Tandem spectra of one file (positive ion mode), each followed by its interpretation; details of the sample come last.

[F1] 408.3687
89.0599/999
133.0863/610
195.1233/421 (C8H19O5+)
107.0703/97 (C4H11O3+)
151.0966/80 (C6H15O4+)
97.0649/80 (C6H9O+)
99.0442/79 (C5H7O2+)
177.1124/79
107.9672/57
196.1261/52
Assignment: Tentatively 2-[2-[2-(2-tetradecoxyethoxy)ethoxy]ethoxy]ethanol, CCCCCCCCCCCCCCOCCOCCOCCOCCO or a related isomer (C22H46O5, [M+NH4]+). Class: Organooxygen compounds. Confidence 0.63. Elutes at 431 s.
Structure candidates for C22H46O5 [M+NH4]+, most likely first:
- 2-[2-[2-(2-tetradecoxyethoxy)ethoxy]ethoxy]ethanol, CCCCCCCCCCCCCCOCCOCCOCCOCCO: 0.63
- not listed: 0.37

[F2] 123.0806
123.0807/999 (precursor)
67.0546/21 (C5H7+ loss of C3H4O)
95.0858/14 (C7H11+ loss of CO)
116.0794/14
Assignment: C8H11O+; most likely C8H10O as [M+H]+. No structure assigned. Confidence 0.74. Elutes at 435 s.
Structure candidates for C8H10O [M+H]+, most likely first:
- 2-cyclopent-2-en-1-ylprop-2-enal, C=C(C=O)C1C=CCC1: 0.18
- 3-propa-1,2-dienoxycyclopentene, C=C=COC1C=CCC1: 0.07
- 4-methylidenehepta-1,6-dien-3-one, C=CCC(=C)C(=O)C=C: 0.07
- not listed: 0.68

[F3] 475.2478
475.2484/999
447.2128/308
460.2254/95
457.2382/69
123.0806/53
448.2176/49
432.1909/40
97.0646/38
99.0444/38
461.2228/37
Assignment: Tentative composition C30H35O5+. Another ion of the same compound would help confirm this. Elutes at 436 s.

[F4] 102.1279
102.1279/999 (precursor)
74.0968/116 (C4H12N+ loss of C2H4)
59.0609/110
58.0657/39 (C3H8N+ loss of C3H8)
72.0812/19 (C4H10N+ loss of C2H6)
60.0449/7
60.0644/6
Assignment: Likely Triethylamine, CCN(CC)CC (C6H15N, [M+H]+). Class: Organonitrogen compounds. Confidence 0.79. Elutes at 439 s.
Structure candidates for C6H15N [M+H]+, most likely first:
- Triethylamine, CCN(CC)CC: 0.79
- not listed: 0.21

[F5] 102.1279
102.1279/999 (precursor)
74.0967/142 (C4H12N+ loss of C2H4)
59.0609/116
58.0657/38 (C3H8N+ loss of C3H8)
72.0811/18 (C4H10N+ loss of C2H6)
60.0450/12
Assignment: Likely Triethylamine, CCN(CC)CC (C6H15N, [M+H]+). Class: Organonitrogen compounds. Confidence 0.72. Elutes at 445 s.
Structure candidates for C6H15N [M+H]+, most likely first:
- Triethylamine, CCN(CC)CC: 0.72
- not listed: 0.28

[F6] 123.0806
123.0807/999 (precursor)
95.0858/22 (C7H11+ loss of CO)
67.0547/17 (C5H7+ loss of C3H4O)
81.0701/13 (C6H9+ loss of C2H2O)
Assignment: C8H11O+; most likely C8H10O as [M+H]+. No structure assigned. Confidence 0.85. Elutes at 446 s.
Structure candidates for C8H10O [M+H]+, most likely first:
- 4-Ethylphenol, CCc1ccc(O)cc1: 0.07
- 2,6-Xylenol, Cc1cccc(C)c1O: 0.06
- 2,4-dimethylphenol, Cc1ccc(O)c(C)c1: 0.05
- 2-Ethylphenol, CCc1ccccc1O: 0.05
- 3,4-Xylenol, Cc1ccc(O)cc1C: 0.05
- not listed: 0.72

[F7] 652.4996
309.2791/999 (C20H37O2+)
310.2825/332
89.0598/186
133.0861/79
Assignment: Tentatively CCCCCCCCC=CCCCCCCCC(=O)OCCOCCOCCOCCOCCOCCOCCOCCO or a related isomer (C34H66O10, [M+NH4]+). Class: Fatty Acyls. Confidence 0.59. Elutes at 448 s.
Structure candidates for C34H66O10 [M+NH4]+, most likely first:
- CCCCCCCCC=CCCCCCCCC(=O)OCCOCCOCCOCCOCCOCCOCCOCCO: 0.59
- not listed: 0.41

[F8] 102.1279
102.1279/999 (precursor)
59.0609/140
74.0968/115 (C4H12N+ loss of C2H4)
58.0656/39 (C3H8N+ loss of C3H8)
72.0810/21 (C4H10N+ loss of C2H6)
60.0448/9
60.0642/6
Assignment: Composition C6H16N+; not identified further. Class: Organonitrogen compounds. Confidence 0.97. Elutes at 450 s.

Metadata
Source: Homo sapiens
Acquired on: Q Exactive
Run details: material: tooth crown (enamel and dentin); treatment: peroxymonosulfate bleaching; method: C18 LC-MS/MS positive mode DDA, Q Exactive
Title: phase 3 300 human teeth samples
Repository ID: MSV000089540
